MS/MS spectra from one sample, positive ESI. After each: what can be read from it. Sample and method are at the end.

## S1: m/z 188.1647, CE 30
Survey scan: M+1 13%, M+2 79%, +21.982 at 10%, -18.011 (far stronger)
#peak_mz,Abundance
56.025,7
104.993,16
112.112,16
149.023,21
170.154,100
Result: Neutral losses: H2O to 170.154. Ion formula C10H22NO2+; adduct and structure open. This scan alone may not settle the call. Confidence 0.98. Eluted at 868 s.

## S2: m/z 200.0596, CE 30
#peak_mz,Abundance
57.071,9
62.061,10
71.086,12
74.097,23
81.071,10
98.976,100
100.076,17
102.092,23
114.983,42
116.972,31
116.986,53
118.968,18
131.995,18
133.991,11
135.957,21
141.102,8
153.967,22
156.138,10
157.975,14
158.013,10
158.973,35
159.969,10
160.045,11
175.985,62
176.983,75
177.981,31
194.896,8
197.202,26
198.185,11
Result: Fragments with one fitting formula: 102.092 C5H12NO+, 81.071 C6H9+, 74.097 C4H12N+, 71.086 C5H11+, 62.061 C2H8NO+. The spectrum may be mixed. Eluted at 868 s.

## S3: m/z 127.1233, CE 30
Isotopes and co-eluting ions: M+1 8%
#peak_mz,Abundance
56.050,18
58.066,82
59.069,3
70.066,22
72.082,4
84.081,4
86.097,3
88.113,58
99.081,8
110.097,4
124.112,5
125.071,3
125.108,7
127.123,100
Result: Likely formula C7H14N2 ([M+H]+, ion C7H15N2+). Confidence 0.71. Eluted at 871 s.

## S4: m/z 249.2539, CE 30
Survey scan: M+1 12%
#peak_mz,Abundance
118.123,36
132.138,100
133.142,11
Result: Fragments with one fitting formula: 132.138 C7H18NO+, 118.123 C6H16NO+. Eluted at 871 s.

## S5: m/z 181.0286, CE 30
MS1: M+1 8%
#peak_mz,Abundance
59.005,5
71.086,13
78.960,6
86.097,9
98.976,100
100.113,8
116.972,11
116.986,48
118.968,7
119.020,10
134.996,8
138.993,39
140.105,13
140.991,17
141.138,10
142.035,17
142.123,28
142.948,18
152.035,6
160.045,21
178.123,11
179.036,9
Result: Reads as calcium adduct ion (CaC6H9N2O2+). Confidence 0.68. Eluted at 871 s.

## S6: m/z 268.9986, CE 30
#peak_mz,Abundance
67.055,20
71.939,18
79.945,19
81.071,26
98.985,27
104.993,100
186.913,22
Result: Reads as salt cluster ion (C6H9O6Na4+). This scan alone may not settle the call. Confidence 0.95. The spectrum may be mixed. Eluted at 871 s.

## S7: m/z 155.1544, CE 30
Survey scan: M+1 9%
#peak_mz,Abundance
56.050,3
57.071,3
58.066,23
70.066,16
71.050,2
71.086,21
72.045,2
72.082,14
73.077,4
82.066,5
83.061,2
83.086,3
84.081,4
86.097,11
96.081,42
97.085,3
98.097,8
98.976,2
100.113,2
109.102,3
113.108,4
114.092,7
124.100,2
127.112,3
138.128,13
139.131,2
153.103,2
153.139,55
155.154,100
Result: Neutral losses: NH3 to 138.128, C3H9N to 96.081. Ion formula C9H19N2+; adduct and structure open. Confidence 0.98. Eluted at 872 s.

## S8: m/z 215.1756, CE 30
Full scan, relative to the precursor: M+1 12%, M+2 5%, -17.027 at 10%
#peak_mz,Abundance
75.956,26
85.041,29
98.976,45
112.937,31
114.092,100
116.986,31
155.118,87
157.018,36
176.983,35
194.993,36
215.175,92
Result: Ion formula C11H23N2O2+; adduct and structure open. This scan alone may not settle the call. Eluted at 872 s.

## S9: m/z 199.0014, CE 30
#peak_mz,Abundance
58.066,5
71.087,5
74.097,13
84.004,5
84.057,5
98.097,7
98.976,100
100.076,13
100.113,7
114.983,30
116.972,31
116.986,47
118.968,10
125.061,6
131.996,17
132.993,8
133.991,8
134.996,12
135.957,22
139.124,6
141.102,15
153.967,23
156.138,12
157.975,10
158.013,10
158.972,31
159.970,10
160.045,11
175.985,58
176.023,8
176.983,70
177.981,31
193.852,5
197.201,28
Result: Reads as inorganic or metal-containing ion. Confidence 0.80. The spectrum may be mixed. Eluted at 872 s.

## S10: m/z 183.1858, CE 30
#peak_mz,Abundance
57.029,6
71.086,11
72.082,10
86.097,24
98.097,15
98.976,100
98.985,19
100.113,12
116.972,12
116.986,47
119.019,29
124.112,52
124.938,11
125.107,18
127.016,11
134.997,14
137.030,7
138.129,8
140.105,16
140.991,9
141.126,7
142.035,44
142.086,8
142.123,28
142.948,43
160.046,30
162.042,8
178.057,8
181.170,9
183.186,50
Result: Neutral losses: C3H9N to 124.112. Tentative composition C11H23N2+. The call may need more than this one scan. Much of the strong signal is not assigned to this ion. The spectrum may be mixed. Eluted at 872 s.

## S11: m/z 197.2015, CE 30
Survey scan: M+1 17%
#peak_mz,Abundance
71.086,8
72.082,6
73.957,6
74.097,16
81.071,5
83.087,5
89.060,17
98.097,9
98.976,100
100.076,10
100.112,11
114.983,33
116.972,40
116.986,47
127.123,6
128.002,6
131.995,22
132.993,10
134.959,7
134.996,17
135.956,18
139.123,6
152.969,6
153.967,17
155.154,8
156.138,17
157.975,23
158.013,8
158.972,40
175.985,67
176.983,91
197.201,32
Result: Fragments with one fitting formula: 127.123 C7H15N2+, 100.112 C6H14N+, 98.097 C6H12N+, 74.097 C4H12N+, 72.082 C4H10N+. Eluted at 872 s.

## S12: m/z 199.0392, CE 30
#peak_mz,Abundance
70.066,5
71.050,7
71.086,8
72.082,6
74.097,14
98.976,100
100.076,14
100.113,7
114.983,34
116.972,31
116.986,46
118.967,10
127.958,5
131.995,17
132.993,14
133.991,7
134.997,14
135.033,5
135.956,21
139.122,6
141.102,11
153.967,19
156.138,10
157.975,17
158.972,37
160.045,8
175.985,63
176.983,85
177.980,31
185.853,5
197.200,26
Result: Reads as inorganic or metal-containing ion. Confidence 0.80. The spectrum may be mixed. Eluted at 873 s.

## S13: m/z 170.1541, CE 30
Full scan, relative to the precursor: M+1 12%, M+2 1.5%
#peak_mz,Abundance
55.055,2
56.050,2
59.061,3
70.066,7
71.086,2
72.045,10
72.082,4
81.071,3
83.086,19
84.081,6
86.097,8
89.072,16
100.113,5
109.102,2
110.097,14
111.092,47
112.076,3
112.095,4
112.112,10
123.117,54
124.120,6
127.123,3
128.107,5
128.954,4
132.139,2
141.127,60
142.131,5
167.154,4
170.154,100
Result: Likely formula C10H19NO ([M+H]+, ion C10H20NO+). Confidence 0.81. Eluted at 874 s.

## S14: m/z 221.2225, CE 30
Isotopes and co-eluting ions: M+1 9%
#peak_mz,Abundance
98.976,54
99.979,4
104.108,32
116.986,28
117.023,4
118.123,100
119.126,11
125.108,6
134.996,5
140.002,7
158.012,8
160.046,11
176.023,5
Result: Fragments with one fitting formula: 118.123 C6H16NO+, 104.108 C5H14NO+. Eluted at 874 s.

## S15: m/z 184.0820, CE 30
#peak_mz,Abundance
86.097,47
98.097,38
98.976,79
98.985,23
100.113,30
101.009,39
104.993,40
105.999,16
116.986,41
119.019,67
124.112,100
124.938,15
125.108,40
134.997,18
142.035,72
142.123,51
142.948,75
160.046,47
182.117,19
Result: Neutral losses: C3H6 to 142.035. The spectrum may be mixed. Eluted at 874 s.

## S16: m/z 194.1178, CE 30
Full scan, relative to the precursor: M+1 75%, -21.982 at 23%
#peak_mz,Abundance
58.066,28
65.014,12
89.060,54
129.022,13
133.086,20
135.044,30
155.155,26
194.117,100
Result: Neutral losses: C3H9N to 135.044. Fragments with one fitting formula: 89.060 C4H9O2+. Eluted at 874 s.

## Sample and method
Sample origin: Homo sapiens
Mass spectrometer: Thermo Q Exactive Orbitrap
This injection: genotype: IFITM3 overexpression; strain: THP1; material: cultured cells; chromatography: Reversed phase; ACQUITY UPLC HSS T3 (150 x 2.1mm,1.8um); group: THP1 Oe-IFITM3
Dataset: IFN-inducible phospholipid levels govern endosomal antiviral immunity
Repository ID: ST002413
